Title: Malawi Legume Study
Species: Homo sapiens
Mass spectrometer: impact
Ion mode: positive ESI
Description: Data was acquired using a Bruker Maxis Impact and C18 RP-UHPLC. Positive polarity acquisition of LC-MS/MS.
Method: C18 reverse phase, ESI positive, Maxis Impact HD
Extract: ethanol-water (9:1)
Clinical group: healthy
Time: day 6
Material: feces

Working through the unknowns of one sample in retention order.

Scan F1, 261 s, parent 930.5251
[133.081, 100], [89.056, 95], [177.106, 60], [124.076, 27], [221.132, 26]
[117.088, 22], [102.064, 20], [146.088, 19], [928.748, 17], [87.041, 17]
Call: Ion formula probably C48H77NNaO15+. This ion alone may not settle the call. Much of the strong signal is not assigned to this ion.

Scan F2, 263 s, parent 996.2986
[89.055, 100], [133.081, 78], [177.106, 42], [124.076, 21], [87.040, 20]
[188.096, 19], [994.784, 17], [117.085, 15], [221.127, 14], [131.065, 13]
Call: Small ions: 124.076 C7H10NO+.

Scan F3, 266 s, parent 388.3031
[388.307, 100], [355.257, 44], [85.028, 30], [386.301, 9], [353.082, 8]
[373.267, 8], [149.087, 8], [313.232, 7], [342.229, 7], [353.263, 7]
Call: Ion formula probably C21H42NO5+. A better scan would help confirm this.

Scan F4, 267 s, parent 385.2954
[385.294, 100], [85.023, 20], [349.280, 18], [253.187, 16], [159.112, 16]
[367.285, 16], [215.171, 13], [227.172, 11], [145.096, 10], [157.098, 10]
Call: Mass differences fit H2O to 367.285. Small ions: 145.096 C6H13N2O2+.

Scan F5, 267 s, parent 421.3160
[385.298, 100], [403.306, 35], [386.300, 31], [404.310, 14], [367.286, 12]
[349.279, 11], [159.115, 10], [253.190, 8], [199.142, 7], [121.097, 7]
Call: Mass differences fit H2O to 403.306. Candidate ion formulas, none certain: C23H41N4O3+ (57% of fragment height).

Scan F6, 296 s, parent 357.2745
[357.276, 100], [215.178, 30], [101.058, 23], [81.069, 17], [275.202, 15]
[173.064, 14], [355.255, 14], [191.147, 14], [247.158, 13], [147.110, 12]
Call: Small ions: 81.069 C6H9+. Candidate ion formulas, none certain: C19H37N2O4+ (48% of fragment height).

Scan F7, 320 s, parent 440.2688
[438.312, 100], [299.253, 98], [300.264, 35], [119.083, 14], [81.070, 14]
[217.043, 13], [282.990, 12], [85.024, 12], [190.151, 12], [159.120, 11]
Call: Small ions: 81.070 C6H9+.

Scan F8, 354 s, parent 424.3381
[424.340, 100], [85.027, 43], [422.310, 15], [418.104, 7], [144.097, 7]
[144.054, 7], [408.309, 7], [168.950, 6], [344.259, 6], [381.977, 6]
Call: Not annotated.
